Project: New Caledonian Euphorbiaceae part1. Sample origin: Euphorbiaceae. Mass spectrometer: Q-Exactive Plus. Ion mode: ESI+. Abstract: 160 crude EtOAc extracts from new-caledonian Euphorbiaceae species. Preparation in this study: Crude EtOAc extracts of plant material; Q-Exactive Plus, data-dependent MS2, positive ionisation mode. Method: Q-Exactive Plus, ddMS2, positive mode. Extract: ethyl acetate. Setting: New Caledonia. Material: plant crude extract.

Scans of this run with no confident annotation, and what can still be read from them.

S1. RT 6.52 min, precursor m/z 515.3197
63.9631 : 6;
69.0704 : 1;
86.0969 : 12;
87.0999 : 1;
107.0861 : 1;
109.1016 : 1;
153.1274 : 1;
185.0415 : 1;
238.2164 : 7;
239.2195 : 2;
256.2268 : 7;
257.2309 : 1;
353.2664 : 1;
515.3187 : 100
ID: Fragments with one fitting formula: 153.1274 C10H17O+, 107.0861 C8H11+, 86.0969 C5H12N+, 69.0704 C5H9+. Commonly read as 86.0969 (leucine or isoleucine immonium), though other structures fit.

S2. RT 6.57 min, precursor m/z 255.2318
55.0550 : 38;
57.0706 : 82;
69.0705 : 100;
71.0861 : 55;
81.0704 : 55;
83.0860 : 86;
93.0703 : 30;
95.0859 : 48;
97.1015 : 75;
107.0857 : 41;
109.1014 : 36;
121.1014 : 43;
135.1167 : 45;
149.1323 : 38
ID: Fragments with one fitting formula: 109.1014 C8H13+, 97.1015 C7H13+, 95.0859 C7H11+, 83.0860 C6H11+, 81.0704 C6H9+, 71.0861 C5H11+, 69.0705 C5H9+.

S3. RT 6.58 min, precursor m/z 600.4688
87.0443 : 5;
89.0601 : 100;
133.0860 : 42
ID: Fragments with one fitting formula: 133.0860 C6H13O3+, 89.0601 C4H9O2+. Commonly read as 133.0860 (polyethylene glycol unit), 89.0601 (polyethylene glycol unit), though other structures fit.

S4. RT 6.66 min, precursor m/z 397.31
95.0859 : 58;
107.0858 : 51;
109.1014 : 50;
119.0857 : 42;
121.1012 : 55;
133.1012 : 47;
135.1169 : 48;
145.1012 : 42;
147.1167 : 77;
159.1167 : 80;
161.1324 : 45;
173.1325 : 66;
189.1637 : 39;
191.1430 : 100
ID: Fragments with one fitting formula: 173.1325 C13H17+, 161.1324 C12H17+, 159.1167 C12H15+, 147.1167 C11H15+, 145.1012 C11H13+, 135.1169 C10H15+, 133.1012 C10H13+, 119.0857 C9H11+, 109.1014 C8H13+, 107.0858 C8H11+, 95.0859 C7H11+.

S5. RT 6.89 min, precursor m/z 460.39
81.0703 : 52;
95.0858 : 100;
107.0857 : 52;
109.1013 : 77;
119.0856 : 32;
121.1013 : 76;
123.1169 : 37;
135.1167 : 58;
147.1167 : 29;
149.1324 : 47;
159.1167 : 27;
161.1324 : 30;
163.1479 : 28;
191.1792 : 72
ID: Fragments with one fitting formula: 163.1479 C12H19+, 161.1324 C12H17+, 159.1167 C12H15+, 149.1324 C11H17+, 147.1167 C11H15+, 135.1167 C10H15+, 123.1169 C9H15+, 119.0856 C9H11+, 109.1013 C8H13+, 107.0857 C8H11+, 95.0858 C7H11+, 81.0703 C6H9+.

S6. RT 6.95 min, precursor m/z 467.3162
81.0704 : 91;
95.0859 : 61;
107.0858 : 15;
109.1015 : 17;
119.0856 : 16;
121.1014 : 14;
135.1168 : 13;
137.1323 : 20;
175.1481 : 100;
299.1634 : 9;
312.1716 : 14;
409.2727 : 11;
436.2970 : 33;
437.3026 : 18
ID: Fragments with one fitting formula: 137.1323 C10H17+, 135.1168 C10H15+, 119.0856 C9H11+, 109.1015 C8H13+, 107.0858 C8H11+, 95.0859 C7H11+, 81.0704 C6H9+.

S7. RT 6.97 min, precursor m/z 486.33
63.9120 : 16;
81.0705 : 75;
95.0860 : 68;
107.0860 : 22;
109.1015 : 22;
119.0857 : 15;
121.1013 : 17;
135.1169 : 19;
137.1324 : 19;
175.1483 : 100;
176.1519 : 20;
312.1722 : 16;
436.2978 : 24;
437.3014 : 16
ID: Best ion formula, uncertain: C30H45O5+. The selected precursor is its M+1 isotope peak.

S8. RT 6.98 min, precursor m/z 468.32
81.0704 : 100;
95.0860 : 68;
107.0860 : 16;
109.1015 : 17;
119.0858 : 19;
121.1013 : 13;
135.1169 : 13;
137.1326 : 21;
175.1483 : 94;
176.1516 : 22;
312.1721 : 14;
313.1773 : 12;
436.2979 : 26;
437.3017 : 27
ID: Fragments with one fitting formula: 137.1326 C10H17+, 135.1169 C10H15+, 119.0858 C9H11+, 109.1015 C8H13+, 107.0860 C8H11+, 95.0860 C7H11+, 81.0704 C6H9+.

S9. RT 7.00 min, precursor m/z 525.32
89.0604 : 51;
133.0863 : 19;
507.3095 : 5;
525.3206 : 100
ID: Fragments with one fitting formula: 133.0863 C6H13O3+. Commonly read as 133.0863 (polyethylene glycol unit), though other structures fit.

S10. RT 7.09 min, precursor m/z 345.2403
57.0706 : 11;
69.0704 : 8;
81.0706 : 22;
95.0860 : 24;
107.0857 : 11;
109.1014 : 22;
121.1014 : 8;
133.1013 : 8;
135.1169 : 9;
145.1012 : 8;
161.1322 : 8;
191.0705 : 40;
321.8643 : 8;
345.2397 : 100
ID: Fragments with one fitting formula: 161.1322 C12H17+, 145.1012 C11H13+, 135.1169 C10H15+, 133.1013 C10H13+, 109.1014 C8H13+, 107.0857 C8H11+, 95.0860 C7H11+, 69.0704 C5H9+.

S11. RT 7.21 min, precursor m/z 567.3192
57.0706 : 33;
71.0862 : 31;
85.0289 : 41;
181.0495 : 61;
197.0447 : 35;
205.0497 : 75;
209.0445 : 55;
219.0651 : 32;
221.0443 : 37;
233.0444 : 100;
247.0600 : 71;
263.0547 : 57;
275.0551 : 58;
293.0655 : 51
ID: Fragments with one fitting formula: 85.0289 C4H5O2+, 71.0862 C5H11+.

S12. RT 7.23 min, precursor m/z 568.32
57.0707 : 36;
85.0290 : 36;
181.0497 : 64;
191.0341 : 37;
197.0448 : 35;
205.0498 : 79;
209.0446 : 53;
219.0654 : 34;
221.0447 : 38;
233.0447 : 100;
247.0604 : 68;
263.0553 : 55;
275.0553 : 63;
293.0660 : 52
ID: Best ion formula, uncertain: C30H47O10+. The selected precursor is its M+1 isotope peak.

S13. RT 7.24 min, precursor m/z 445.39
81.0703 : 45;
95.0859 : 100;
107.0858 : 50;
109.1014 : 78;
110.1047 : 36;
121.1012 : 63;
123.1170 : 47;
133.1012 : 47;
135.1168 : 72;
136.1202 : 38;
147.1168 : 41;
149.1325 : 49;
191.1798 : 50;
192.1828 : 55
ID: Fragments with one fitting formula: 149.1325 C11H17+, 147.1168 C11H15+, 135.1168 C10H15+, 133.1012 C10H13+, 123.1170 C9H15+, 109.1014 C8H13+, 107.0858 C8H11+, 95.0859 C7H11+, 81.0703 C6H9+.

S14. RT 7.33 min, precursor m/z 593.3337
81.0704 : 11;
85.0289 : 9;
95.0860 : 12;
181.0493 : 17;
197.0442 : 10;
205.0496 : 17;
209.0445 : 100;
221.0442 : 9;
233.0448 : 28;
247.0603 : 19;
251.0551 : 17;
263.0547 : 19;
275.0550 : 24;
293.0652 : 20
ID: Fragments with one fitting formula: 95.0860 C7H11+, 85.0289 C4H5O2+, 81.0704 C6H9+.

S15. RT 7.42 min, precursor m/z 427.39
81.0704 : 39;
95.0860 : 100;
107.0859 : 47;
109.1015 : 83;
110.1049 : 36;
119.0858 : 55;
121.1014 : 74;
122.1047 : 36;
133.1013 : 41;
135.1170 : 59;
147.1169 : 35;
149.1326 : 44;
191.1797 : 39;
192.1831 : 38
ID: Fragments with one fitting formula: 149.1326 C11H17+, 147.1169 C11H15+, 135.1170 C10H15+, 133.1013 C10H13+, 119.0858 C9H11+, 109.1015 C8H13+, 107.0859 C8H11+, 95.0860 C7H11+, 81.0704 C6H9+.

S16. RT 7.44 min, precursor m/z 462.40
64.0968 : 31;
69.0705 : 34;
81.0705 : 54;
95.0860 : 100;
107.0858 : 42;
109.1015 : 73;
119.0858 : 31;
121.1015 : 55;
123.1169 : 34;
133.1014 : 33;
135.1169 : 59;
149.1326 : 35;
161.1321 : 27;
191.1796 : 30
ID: Fragments with one fitting formula: 161.1321 C12H17+, 149.1326 C11H17+, 135.1169 C10H15+, 133.1014 C10H13+, 123.1169 C9H15+, 119.0858 C9H11+, 109.1015 C8H13+, 107.0858 C8H11+, 95.0860 C7H11+, 81.0705 C6H9+, 69.0705 C5H9+.

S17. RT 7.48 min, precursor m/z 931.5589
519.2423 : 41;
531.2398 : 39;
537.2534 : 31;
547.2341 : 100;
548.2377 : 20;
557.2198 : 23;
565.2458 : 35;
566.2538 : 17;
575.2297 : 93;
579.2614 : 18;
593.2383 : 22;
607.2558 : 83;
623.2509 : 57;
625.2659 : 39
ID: Unknown.

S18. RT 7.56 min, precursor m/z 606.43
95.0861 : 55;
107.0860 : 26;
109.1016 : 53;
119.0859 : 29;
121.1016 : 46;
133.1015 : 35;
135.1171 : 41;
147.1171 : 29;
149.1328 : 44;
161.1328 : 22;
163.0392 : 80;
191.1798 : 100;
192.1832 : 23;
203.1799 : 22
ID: Fragments with one fitting formula: 161.1328 C12H17+, 149.1328 C11H17+, 147.1171 C11H15+, 135.1171 C10H15+, 133.1015 C10H13+, 119.0859 C9H11+, 109.1016 C8H13+, 107.0860 C8H11+, 95.0861 C7H11+.

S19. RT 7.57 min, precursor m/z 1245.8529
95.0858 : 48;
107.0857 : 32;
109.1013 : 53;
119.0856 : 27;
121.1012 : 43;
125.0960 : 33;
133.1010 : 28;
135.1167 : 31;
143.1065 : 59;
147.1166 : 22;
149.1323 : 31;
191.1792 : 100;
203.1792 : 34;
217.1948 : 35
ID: Fragments with one fitting formula: 149.1323 C11H17+, 147.1166 C11H15+, 143.1065 C8H15O2+, 135.1167 C10H15+, 133.1010 C10H13+, 125.0960 C8H13O+, 119.0856 C9H11+, 109.1013 C8H13+, 107.0857 C8H11+, 95.0858 C7H11+.

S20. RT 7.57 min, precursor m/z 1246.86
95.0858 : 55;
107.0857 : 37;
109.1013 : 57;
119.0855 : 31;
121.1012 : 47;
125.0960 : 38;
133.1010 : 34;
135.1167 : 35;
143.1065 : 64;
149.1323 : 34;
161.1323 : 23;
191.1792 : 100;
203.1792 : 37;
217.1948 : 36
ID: Fragments with one fitting formula: 161.1323 C12H17+, 149.1323 C11H17+, 143.1065 C8H15O2+, 135.1167 C10H15+, 133.1010 C10H13+, 125.0960 C8H13O+, 119.0855 C9H11+, 109.1013 C8H13+, 107.0857 C8H11+, 95.0858 C7H11+.

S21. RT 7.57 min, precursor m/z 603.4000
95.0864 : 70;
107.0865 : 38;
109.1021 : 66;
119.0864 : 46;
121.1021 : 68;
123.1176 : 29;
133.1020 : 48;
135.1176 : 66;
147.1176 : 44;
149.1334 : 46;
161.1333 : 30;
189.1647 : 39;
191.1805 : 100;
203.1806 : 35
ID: Fragments with one fitting formula: 161.1333 C12H17+.

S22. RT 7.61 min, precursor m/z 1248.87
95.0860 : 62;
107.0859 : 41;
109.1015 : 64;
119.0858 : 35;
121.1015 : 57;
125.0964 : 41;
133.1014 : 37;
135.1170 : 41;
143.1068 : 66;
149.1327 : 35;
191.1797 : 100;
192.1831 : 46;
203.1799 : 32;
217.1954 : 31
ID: Fragments with one fitting formula: 149.1327 C11H17+, 143.1068 C8H15O2+, 135.1170 C10H15+, 133.1014 C10H13+, 125.0964 C8H13O+, 119.0858 C9H11+, 109.1015 C8H13+, 107.0859 C8H11+, 95.0860 C7H11+.

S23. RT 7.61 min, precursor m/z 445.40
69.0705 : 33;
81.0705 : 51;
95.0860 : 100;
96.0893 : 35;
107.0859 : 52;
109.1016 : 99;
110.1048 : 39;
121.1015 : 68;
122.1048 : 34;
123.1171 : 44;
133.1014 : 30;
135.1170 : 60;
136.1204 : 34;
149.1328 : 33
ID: Fragments with one fitting formula: 149.1328 C11H17+, 135.1170 C10H15+, 133.1014 C10H13+, 123.1171 C9H15+, 109.1016 C8H13+, 107.0859 C8H11+, 95.0860 C7H11+, 81.0705 C6H9+.

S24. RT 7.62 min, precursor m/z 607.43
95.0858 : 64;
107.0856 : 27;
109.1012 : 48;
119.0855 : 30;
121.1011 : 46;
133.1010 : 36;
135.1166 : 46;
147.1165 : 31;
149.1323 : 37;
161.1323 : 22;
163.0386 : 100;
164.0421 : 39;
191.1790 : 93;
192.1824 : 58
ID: Fragments with one fitting formula: 161.1323 C12H17+, 149.1323 C11H17+, 147.1165 C11H15+, 135.1166 C10H15+, 133.1010 C10H13+, 119.0855 C9H11+, 109.1012 C8H13+, 107.0856 C8H11+, 95.0858 C7H11+.

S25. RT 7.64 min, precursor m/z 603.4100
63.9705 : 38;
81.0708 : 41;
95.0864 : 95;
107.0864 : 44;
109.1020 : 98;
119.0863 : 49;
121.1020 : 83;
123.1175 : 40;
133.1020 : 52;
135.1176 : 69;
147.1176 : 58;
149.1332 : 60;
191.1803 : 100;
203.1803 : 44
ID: Fragments with one fitting formula: 149.1332 C11H17+, 147.1176 C11H15+, 135.1176 C10H15+, 123.1175 C9H15+.

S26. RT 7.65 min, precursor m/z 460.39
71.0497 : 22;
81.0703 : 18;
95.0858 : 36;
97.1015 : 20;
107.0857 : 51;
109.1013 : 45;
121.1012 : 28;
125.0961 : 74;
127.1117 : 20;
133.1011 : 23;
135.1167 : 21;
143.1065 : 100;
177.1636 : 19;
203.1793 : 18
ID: Fragments with one fitting formula: 143.1065 C8H15O2+, 135.1167 C10H15+, 133.1011 C10H13+, 127.1117 C8H15O+, 125.0961 C8H13O+, 109.1013 C8H13+, 107.0857 C8H11+, 97.1015 C7H13+, 95.0858 C7H11+, 81.0703 C6H9+, 71.0497 C4H7O+.

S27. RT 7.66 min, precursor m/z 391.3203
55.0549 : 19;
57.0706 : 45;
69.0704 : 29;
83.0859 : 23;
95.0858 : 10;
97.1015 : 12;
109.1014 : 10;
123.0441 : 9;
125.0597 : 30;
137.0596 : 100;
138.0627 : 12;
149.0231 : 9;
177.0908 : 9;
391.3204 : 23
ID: Fragments with one fitting formula: 149.0231 C8H5O3+, 125.0597 C7H9O2+, 123.0441 C7H7O2+, 109.1014 C8H13+, 97.1015 C7H13+, 95.0858 C7H11+, 83.0859 C6H11+, 69.0704 C5H9+.

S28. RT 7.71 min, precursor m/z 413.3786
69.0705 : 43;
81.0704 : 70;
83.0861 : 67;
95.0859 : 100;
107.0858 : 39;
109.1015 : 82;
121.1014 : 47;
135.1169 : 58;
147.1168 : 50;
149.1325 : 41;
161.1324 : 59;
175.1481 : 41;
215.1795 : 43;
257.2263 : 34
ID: Fragments with one fitting formula: 161.1324 C12H17+, 149.1325 C11H17+, 147.1168 C11H15+, 135.1169 C10H15+, 109.1015 C8H13+, 107.0858 C8H11+, 95.0859 C7H11+, 83.0861 C6H11+, 81.0704 C6H9+, 69.0705 C5H9+.

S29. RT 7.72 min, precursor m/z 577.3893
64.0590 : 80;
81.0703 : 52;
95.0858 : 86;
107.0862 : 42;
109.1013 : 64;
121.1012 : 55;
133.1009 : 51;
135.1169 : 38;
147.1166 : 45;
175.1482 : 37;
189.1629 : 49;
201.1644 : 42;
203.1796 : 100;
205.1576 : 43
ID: Fragments with one fitting formula: 147.1166 C11H15+, 135.1169 C10H15+, 133.1009 C10H13+, 109.1013 C8H13+, 107.0862 C8H11+, 95.0858 C7H11+, 81.0703 C6H9+.
